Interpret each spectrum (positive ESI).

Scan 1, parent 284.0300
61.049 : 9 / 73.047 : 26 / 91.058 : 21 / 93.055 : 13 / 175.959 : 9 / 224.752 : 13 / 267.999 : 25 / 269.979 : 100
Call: Reads as inorganic or metal-containing ion. This scan alone may not settle the call. Elutes at 17 s.

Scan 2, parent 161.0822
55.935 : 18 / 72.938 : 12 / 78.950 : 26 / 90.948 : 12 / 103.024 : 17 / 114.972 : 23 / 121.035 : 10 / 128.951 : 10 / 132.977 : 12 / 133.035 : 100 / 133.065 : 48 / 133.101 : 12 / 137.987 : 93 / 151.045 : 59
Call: The ion is C8H9N4+. This scan alone may not settle the call. Much of the strong signal is not assigned to this ion. Elutes at 18 s.

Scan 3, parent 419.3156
57.071 : 57 C4H9+ / 71.086 : 100 C5H11+ / 85.102 : 45 C6H13+ / 149.024 : 71 C8H5O3+ / 221.021 : 20 / 313.062 : 6 / 394.396 : 6
Call: Ion C26H43O4+, likely [M+H]+ of C26H42O4; structure open. Elutes at 15 s.
Chance of each structure for C26H42O4 [M+H]+: 0.30 Diisononyl phthalate, CC(C)CCCCCCOC(=O)c1ccccc1C(=O)OCCCCCCC(C)C; 0.05 Bis(3,5,5-trimethylhexyl) phthalate, CC(CCOC(=O)c1ccccc1C(=O)OCCC(C)CC(C)(C)C)CC(C)(C)C; 0.03 bis(2,4-dimethylheptyl) benzene-1,2-dicarboxylate, CCCC(C)CC(C)COC(=O)c1ccccc1C(=O)OCC(C)CC(C)CCC; 0.62 none of these

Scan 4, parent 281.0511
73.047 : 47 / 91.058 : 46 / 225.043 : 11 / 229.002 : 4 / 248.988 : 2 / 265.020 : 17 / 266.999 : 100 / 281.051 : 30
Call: Reads as siloxane background ion. Elutes at 14 s.

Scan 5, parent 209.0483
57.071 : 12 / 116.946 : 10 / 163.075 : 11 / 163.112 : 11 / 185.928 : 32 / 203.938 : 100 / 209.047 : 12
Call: Reads as inorganic or metal-containing ion. This scan alone may not settle the call. Elutes at 20 s.

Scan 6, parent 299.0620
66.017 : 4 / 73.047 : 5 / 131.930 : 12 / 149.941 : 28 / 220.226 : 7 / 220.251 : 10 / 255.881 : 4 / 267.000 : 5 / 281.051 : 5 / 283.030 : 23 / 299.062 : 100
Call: Reads as inorganic or metal-containing ion. This scan alone may not settle the call. Elutes at 19 s.

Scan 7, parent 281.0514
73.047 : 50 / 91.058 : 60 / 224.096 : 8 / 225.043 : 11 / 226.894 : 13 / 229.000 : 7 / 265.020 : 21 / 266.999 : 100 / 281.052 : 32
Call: Reads as siloxane background ion. Elutes at 19 s.

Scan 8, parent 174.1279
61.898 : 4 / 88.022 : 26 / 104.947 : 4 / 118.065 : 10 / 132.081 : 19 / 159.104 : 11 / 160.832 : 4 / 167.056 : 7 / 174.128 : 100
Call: The ion is C12H16N+. Elutes at 16 s.

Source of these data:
Source given for the study: environmental samples
MS platform: Q Exactive
Sample: material: seawater dissolved organic matter (PPL extract); setting: shipboard incubation experiment; method: LC-MS/MS positive mode, Q Exactive
Title: LC-MS/MS based (pos mode) non-targeted Metabolomics from PPL solid-extracted DOM from EXPORTS ReRun
